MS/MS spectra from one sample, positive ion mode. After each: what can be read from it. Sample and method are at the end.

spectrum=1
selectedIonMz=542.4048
55.0546;100 "C4H7+"
57.0337;14 "C3H5O+"
67.0542;96 "C5H7+"
69.0698;41 "C5H9+"
79.0540;38 "C6H7+"
81.0697;97 "C6H9+"
83.0854;69 "C6H11+"
86.0960;10
89.0595;37
91.0542;22 "C7H7+"
93.0695;22 "C7H9+"
95.0853;48 "C7H11+"
97.1010;98 "C7H13+"
107.0854;34 "C8H11+"
109.1008;12 "C8H13+"
125.0957;75 "C8H13O+"
133.1011;9 "C10H13+"
189.1118;39 "C9H17O4+"
227.1274;62 "C12H19O4+"
245.1374;43 "C12H21O5+"
337.2730;72 "C21H37O3+"
507.3678;59 "C30H51O6+"
Tentative composition C30H56NO7+. CE 27.5.

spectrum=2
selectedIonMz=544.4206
55.0545;84 "C4H7+"
57.0335;14 "C3H5O+"
67.0542;41 "C5H7+"
69.0334;7 "C4H5O+"
69.0698;48 "C5H9+"
79.0540;30 "C6H7+"
81.0697;53 "C6H9+"
83.0854;70 "C6H11+"
93.0698;10 "C7H9+"
95.0852;27 "C7H11+"
97.1009;100 "C7H13+"
105.0702;9 "C8H9+"
107.0853;29 "C8H11+"
121.1011;11 "C9H13+"
125.0961;83 "C8H13O+"
135.0801;7 "C9H11O+"
135.1172;7 "C10H15+"
189.1111;33 "C9H17O4+"
227.1270;63 "C12H19O4+"
245.1379;36 "C12H21O5+"
339.2901;40 "C21H39O3+"
509.3848;45 "C30H53O6+"
Tentative composition C30H58NO7+. CE 27.5.

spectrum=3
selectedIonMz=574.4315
57.0338;21 "C3H5O+"
57.0702;69 "C4H9+"
67.0543;38 "C5H7+"
69.0699;37 "C5H9+"
71.0855;45 "C5H11+"
79.0540;45 "C6H7+"
81.0698;49 "C6H9+"
83.0491;19 "C5H7O+"
85.1011;23 "C6H13+"
93.0697;56 "C7H9+"
95.0854;45 "C7H11+"
107.0852;21 "C8H11+"
111.0439;23 "C6H7O2+"
121.1010;96 "C9H13+"
135.1170;26 "C10H15+"
139.1117;32 "C9H15O+"
145.1012;22 "C11H13+"
163.1116;37 "C11H15O+"
245.1378;32 "C12H21O5+"
301.1640;64 "C15H25O6+"
313.2731;100 "C19H37O3+"
539.3938;73 "C31H55O7+"
Tentative composition C31H60NO8+. CE 27.5.

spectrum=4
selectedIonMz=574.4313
57.0701;71 "C4H9+"
67.0543;63 "C5H7+"
69.0699;30 "C5H9+"
71.0855;49 "C5H11+"
79.0542;40 "C6H7+"
81.0698;55 "C6H9+"
83.0490;51 "C5H7O+"
93.0697;48 "C7H9+"
95.0854;49 "C7H11+"
111.0439;93 "C6H7O2+"
121.1010;60 "C9H13+"
135.1165;36 "C10H15+"
145.1010;33 "C11H13+"
153.1272;42 "C10H17O+"
163.1114;65 "C11H15O+"
181.1221;56 "C11H17O2+"
191.1065;40 "C12H15O2+"
227.1274;42 "C12H19O4+"
283.1536;60 "C15H23O5+"
301.1643;55 "C15H25O6+"
313.2733;96 "C19H37O3+"
539.3935;100 "C31H55O7+"
Tentative composition C31H60NO8+. CE 27.5.

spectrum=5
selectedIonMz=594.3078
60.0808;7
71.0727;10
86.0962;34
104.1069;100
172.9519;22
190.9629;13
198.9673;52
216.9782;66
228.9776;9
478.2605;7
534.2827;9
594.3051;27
Low-mass fragments fit 104.1069 C5H14NO+, 86.0962 C5H12N+, 60.0808 C3H10N+. Often a marker: 104.1069 (choline), 86.0962 (leucine or isoleucine immonium); isomers are possible. CE 27.5.

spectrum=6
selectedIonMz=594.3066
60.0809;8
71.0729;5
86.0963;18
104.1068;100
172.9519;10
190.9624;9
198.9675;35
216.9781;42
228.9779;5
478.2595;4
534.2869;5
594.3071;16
Formula candidates: C29H49NNaO8S+ (92% of fragment height). Low-mass fragments fit 104.1068 C5H14NO+, 86.0963 C5H12N+, 60.0809 C3H10N+. Often a marker: 104.1068 (choline), 86.0963 (leucine or isoleucine immonium); isomers are possible. CE 27.5.

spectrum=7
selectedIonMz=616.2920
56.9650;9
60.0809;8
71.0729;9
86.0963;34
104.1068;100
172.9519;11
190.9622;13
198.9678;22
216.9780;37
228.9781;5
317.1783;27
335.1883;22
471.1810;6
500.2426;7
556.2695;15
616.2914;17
Neutral losses: C2H4O2 to 556.2695. Low-mass fragments fit 104.1068 C5H14NO+, 86.0963 C5H12N+, 60.0809 C3H10N+. Often a marker: 104.1068 (choline); isomers are possible. CE 27.5.

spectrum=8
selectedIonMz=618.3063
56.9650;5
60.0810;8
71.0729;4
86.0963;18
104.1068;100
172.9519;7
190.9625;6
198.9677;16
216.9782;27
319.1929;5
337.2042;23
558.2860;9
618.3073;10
Low-mass fragments fit 104.1068 C5H14NO+, 86.0963 C5H12N+, 60.0810 C3H10N+. Often a marker: 104.1068 (choline), 86.0963 (leucine or isoleucine immonium); isomers are possible. CE 27.5.

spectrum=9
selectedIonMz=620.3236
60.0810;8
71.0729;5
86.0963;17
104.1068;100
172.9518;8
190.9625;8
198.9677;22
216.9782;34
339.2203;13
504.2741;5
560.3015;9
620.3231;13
Low-mass fragments fit 104.1068 C5H14NO+, 86.0963 C5H12N+, 60.0810 C3H10N+. Often a marker: 104.1068 (choline), 86.0963 (leucine or isoleucine immonium); isomers are possible. CE 27.5.

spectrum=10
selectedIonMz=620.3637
55.0181;30 "C3H3O+"
55.0545;26 "C4H7+"
67.0543;82 "C5H7+"
69.0335;73 "C4H5O+"
71.0490;20 "C4H7O+"
79.0541;53 "C6H7+"
81.0333;72 "C5H5O+"
81.0697;87 "C6H9+"
85.0282;36 "C4H5O2+"
91.0540;37 "C7H7+"
93.0697;71 "C7H9+"
95.0853;61 "C7H11+"
97.0282;63 "C5H5O2+"
99.0439;100 "C5H7O2+"
105.0697;26 "C8H9+"
107.0853;36 "C8H11+"
109.0283;54 "C6H5O2+"
109.1010;26 "C8H13+"
121.1010;28 "C9H13+"
127.0387;98 "C6H7O3+"
261.2208;19 "C18H29O+"
423.2726;65 "C24H39O6+"
Tentatively CCC=CCC=CCC=CCCCCCCCC(=O)OCC1OC(CO)(OC2OC(CO)C(O)C(O)C2O)C(O)C1O or a related isomer (C30H50O12, [M+NH4]+). (p = 0.51). CE 27.5.
Possible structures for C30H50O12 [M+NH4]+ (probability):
  CCC=CCC=CCC=CCCCCCCCC(=O)OCC1OC(CO)(OC2OC(CO)C(O)C(O)C2O)C(O)C1O: 0.08
  CCC=CCC=CCC=CCCCCCCCC(=O)OCC1OC(OC2(CO)OC(CO)C(O)C2O)C(O)C(O)C1O: 0.07
  CCC=CCC=CCC=CCCCCCCCC(=O)OCC1(OC2OC(CO)C(O)C(O)C2O)OC(CO)C(O)C1O: 0.07
  none of these: 0.78

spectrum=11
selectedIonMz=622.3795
55.0181;30 "C3H3O+"
55.0546;22 "C4H7+"
67.0543;87 "C5H7+"
69.0335;52 "C4H5O+"
69.0699;25 "C5H9+"
71.0491;19 "C4H7O+"
79.0541;26 "C6H7+"
81.0333;68 "C5H5O+"
81.0697;80 "C6H9+"
83.0854;18 "C6H11+"
85.0283;28 "C4H5O2+"
91.0540;20 "C7H7+"
93.0697;27 "C7H9+"
95.0853;59 "C7H11+"
97.0282;50 "C5H5O2+"
99.0439;93 "C5H7O2+"
109.0283;47 "C6H5O2+"
109.1010;22 "C8H13+"
127.0387;100 "C6H7O3+"
145.0493;17 "C6H9O4+"
263.2364;18 "C18H31O+"
425.2884;46 "C24H41O6+"
Tentatively CCCCCC=CCC=CCCCCCCCC(=O)OCC1OC(OC2OC(CO)C(O)C(O)C2O)C(O)C(O)C1O or a related isomer (C30H52O12, [M+NH4]+). (p = 0.52). CE 27.5.
Possible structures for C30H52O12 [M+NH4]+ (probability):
  CCCCCC=CCC=CCCCCCCCC(=O)OCC1(OC2OC(CO)C(O)C(O)C2O)OC(CO)C(O)C1O: 0.06
  CCCCCC=CCC=CCCCCCCCC(=O)OCC1OC(OC2(CO)OC(CO)C(O)C2O)C(O)C(O)C1O: 0.06
  CCCCCC=CCC=CCCCCCCCC(=O)OCC1OC(CO)(OC2OC(CO)C(O)C(O)C2O)C(O)C1O: 0.03
  CCCCCC=CCC=CCCCCCCCC(=O)OCC1OC(OC2OC(CO)C(O)C(O)C2O)C(O)C(O)C1O: 0.03
  none of these: 0.82

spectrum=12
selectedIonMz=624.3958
55.0182;18 "C3H3O+"
55.0546;24 "C4H7+"
57.0702;16 "C4H9+"
67.0543;39 "C5H7+"
69.0335;73 "C4H5O+"
69.0699;35 "C5H9+"
79.0541;22 "C6H7+"
81.0334;44 "C5H5O+"
81.0698;43 "C6H9+"
83.0855;24 "C6H11+"
85.0283;100 "C4H5O2+"
93.0698;23 "C7H9+"
95.0853;35 "C7H11+"
97.0282;42 "C5H5O2+"
107.0854;17 "C8H11+"
109.1011;20 "C8H13+"
121.1009;20 "C9H13+"
127.0387;57 "C6H7O3+"
145.0496;23 "C6H9O4+"
373.2730;20
391.2835;42
409.2942;52
Tentatively CCCCCCCCC=CCCCCCCCC(=O)OCC1OC(OC2OC(CO)C(O)C(O)C2O)C(O)C(O)C1O or a related isomer (C30H54O12, [M+NH4]+). (p = 0.50). CE 27.5.

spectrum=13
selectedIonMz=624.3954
55.0181;23 "C3H3O+"
55.0545;31 "C4H7+"
67.0543;32 "C5H7+"
69.0335;42 "C4H5O+"
69.0699;37 "C5H9+"
71.0490;17 "C4H7O+"
81.0333;63 "C5H5O+"
81.0697;35 "C6H9+"
83.0854;25 "C6H11+"
85.0283;26 "C4H5O2+"
93.0698;21 "C7H9+"
95.0853;37 "C7H11+"
97.0281;50 "C5H5O2+"
99.0438;85 "C5H7O2+"
109.0282;44 "C6H5O2+"
109.1011;19 "C8H13+"
121.1011;22 "C9H13+"
127.0387;100 "C6H7O3+"
135.1164;17 "C10H15+"
184.0729;28 "C9H12O4+•"
409.2933;28
427.3045;54 "C24H43O6+"
Tentatively CCCCCCCCC=CCCCCCCCC(=O)OCC1OC(OC2OC(CO)C(O)C(O)C2O)C(O)C(O)C1O or a related isomer (C30H54O12, [M+NH4]+). (p = 0.51). CE 27.5.

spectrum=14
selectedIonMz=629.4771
55.0545;35 "C4H7+"
67.0543;90 "C5H7+"
69.0699;29 "C5H9+"
71.0854;45 "C5H11+"
79.0541;91 "C6H7+"
81.0698;86 "C6H9+"
91.0539;58 "C7H7+"
93.0697;100 "C7H9+"
95.0490;23 "C6H7O+"
95.0854;50 "C7H11+"
99.0802;21 "C6H11O+"
105.0698;42 "C8H9+"
107.0853;53 "C8H11+"
117.0695;21 "C9H9+"
119.0852;39 "C9H11+"
121.1009;27 "C9H13+"
135.1168;25 "C10H15+"
179.1428;36 "C12H19O+"
277.2157;38 "C18H29O2+"
335.2580;27 "C21H35O3+"
351.2546;28
611.4656;66 "C39H63O5+"
Tentative composition C39H65O6+. CE 27.5.

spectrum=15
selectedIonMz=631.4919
55.0545;28 "C4H7+"
57.0336;8 "C3H5O+"
67.0543;88 "C5H7+"
69.0699;30 "C5H9+"
71.0490;8 "C4H7O+"
79.0540;50 "C6H7+"
81.0697;100 "C6H9+"
83.0853;15 "C6H11+"
91.0540;42 "C7H7+"
93.0697;52 "C7H9+"
95.0489;7 "C6H7O+"
95.0854;62 "C7H11+"
105.0696;41 "C8H9+"
107.0854;23 "C8H11+"
109.1010;23 "C8H13+"
119.0853;24 "C9H11+"
131.0855;8 "C10H11+"
133.1010;16 "C10H13+"
135.1162;9 "C10H15+"
147.1167;8 "C11H15+"
161.1322;7 "C12H17+"
337.2728;15 "C21H37O3+"
C39H67O6+; most likely C39H66O6 as [M+H]+. No structure assigned. (p = 0.76). CE 27.5.

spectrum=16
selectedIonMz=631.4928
55.0545;30 "C4H7+"
67.0542;85 "C5H7+"
69.0698;35 "C5H9+"
71.0854;21 "C5H11+"
79.0542;52 "C6H7+"
81.0698;100 "C6H9+"
91.0540;35 "C7H7+"
93.0697;63 "C7H9+"
95.0489;10 "C6H7O+"
95.0854;59 "C7H11+"
105.0696;29 "C8H9+"
107.0855;33 "C8H11+"
109.1011;22 "C8H13+"
119.0852;26 "C9H11+"
121.1006;21 "C9H13+"
131.0854;17 "C10H11+"
135.1166;17 "C10H15+"
147.1167;16 "C11H15+"
335.2565;18 "C21H35O3+"
353.2678;10 "C21H37O4+"
613.4827;36 "C39H65O5+"
631.4880;16 "C39H67O6+ precursor"
C39H67O6+; most likely C39H66O6 as [M+H]+. No structure assigned. (p = 0.77). CE 27.5.

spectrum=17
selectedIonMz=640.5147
55.0544;41 "C4H7+"
57.0336;40 "C3H5O+"
57.0701;81 "C4H9+"
67.0543;84 "C5H7+"
69.0698;42 "C5H9+"
71.0856;53 "C5H11+"
79.0540;51 "C6H7+"
81.0697;100 "C6H9+"
83.0852;30 "C6H11+"
85.1009;31 "C6H13+"
91.0541;72 "C7H7+"
93.0696;57 "C7H9+"
95.0852;81 "C7H11+"
105.0697;61 "C8H9+"
107.0852;43 "C8H11+"
109.1011;35 "C8H13+"
117.0693;30 "C9H9+"
119.0855;48 "C9H11+"
131.0851;35 "C10H11+"
159.1163;37 "C12H15+"
313.2739;63 "C19H37O3+"
587.4657;48 "C37H63O5+"
C37H70NO7+; most likely C37H66O7 as [M+NH4]+. No structure assigned. (p = 0.72). CE 27.5.

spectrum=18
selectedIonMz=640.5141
55.0545;35 "C4H7+"
57.0337;39 "C3H5O+"
57.0701;71 "C4H9+"
67.0542;79 "C5H7+"
69.0697;40 "C5H9+"
71.0855;47 "C5H11+"
79.0541;52 "C6H7+"
81.0697;100 "C6H9+"
83.0854;36 "C6H11+"
85.1012;27 "C6H13+"
91.0542;59 "C7H7+"
93.0696;51 "C7H9+"
95.0852;75 "C7H11+"
105.0696;53 "C8H9+"
107.0853;37 "C8H11+"
109.1011;40 "C8H13+"
119.0853;42 "C9H11+"
121.1009;25 "C9H13+"
131.0852;44 "C10H11+"
275.1994;33 "C18H27O2+"
313.2737;81 "C19H37O3+"
587.4689;53
C37H70NO7+; most likely C37H66O7 as [M+NH4]+. No structure assigned. (p = 0.72). CE 27.5.

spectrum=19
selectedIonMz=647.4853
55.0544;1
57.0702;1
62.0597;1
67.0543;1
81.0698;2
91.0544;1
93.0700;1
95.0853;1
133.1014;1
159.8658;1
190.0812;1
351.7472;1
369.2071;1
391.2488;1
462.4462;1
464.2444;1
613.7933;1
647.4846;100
Low-mass fragments fit 133.1014 C10H13+, 95.0853 C7H11+, 93.0700 C7H9+, 91.0544 C7H7+, 81.0698 C6H9+, 67.0543 C5H7+, 62.0597 C2H8NO+, 57.0702 C4H9+, 55.0544 C4H7+. Often a marker: 91.0544 (benzyl or tropylium); isomers are possible. CE 27.5.

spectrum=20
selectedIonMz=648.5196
55.0546;41 "C4H7+"
57.0338;31 "C3H5O+"
67.0543;100 "C5H7+"
69.0699;37 "C5H9+"
79.0541;52 "C6H7+"
81.0697;91 "C6H9+"
83.0854;16 "C6H11+"
91.0541;47 "C7H7+"
93.0697;55 "C7H9+"
95.0853;73 "C7H11+"
105.0697;39 "C8H9+"
107.0853;40 "C8H11+"
109.1011;25 "C8H13+"
119.0853;32 "C9H11+"
121.1009;20 "C9H13+"
131.0854;17 "C10H11+"
133.1010;24 "C10H13+"
145.1008;14 "C11H13+"
277.2155;16 "C18H29O2+"
337.2726;54 "C21H37O3+"
351.2516;18 "C21H35O4+"
613.4834;32 "C39H65O5+"
Tentative composition C39H70NO6+. CE 27.5.

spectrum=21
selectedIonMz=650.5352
55.0545;34 "C4H7+"
67.0543;100 "C5H7+"
69.0699;36 "C5H9+"
79.0540;64 "C6H7+"
81.0697;99 "C6H9+"
83.0854;14 "C6H11+"
91.0540;38 "C7H7+"
93.0697;73 "C7H9+"
95.0853;74 "C7H11+"
105.0697;29 "C8H9+"
107.0853;46 "C8H11+"
109.1010;25 "C8H13+"
119.0853;25 "C9H11+"
121.1010;29 "C9H13+"
131.0851;20 "C10H11+"
133.1010;17 "C10H13+"
135.1163;16 "C10H15+"
261.2209;15 "C18H29O+"
335.2576;13 "C21H35O3+"
337.2723;17 "C21H37O3+"
597.4877;33 "C39H65O4+"
615.4974;43 "C39H67O5+"
Tentative composition C39H72NO6+. CE 27.5.

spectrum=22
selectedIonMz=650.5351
55.0545;35 "C4H7+"
57.0337;14 "C3H5O+"
57.0700;12 "C4H9+"
67.0543;100 "C5H7+"
69.0699;33 "C5H9+"
79.0540;53 "C6H7+"
81.0697;96 "C6H9+"
83.0854;17 "C6H11+"
91.0541;34 "C7H7+"
93.0697;61 "C7H9+"
95.0854;73 "C7H11+"
105.0698;30 "C8H9+"
107.0853;34 "C8H11+"
109.1010;25 "C8H13+"
119.0854;26 "C9H11+"
121.1010;21 "C9H13+"
131.0856;17 "C10H11+"
133.1010;14 "C10H13+"
335.2574;16 "C21H35O3+"
337.2732;31 "C21H37O3+"
597.4884;19 "C39H65O4+"
615.4958;30 "C39H67O5+"
Tentative composition C39H72NO6+. CE 27.5.

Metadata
Organism listed for the study: Triticum aestivum
MS platform: Q Exactive
Dataset: Reference metabolome of Triticum aestivum, several tissues, redundant spectra removed
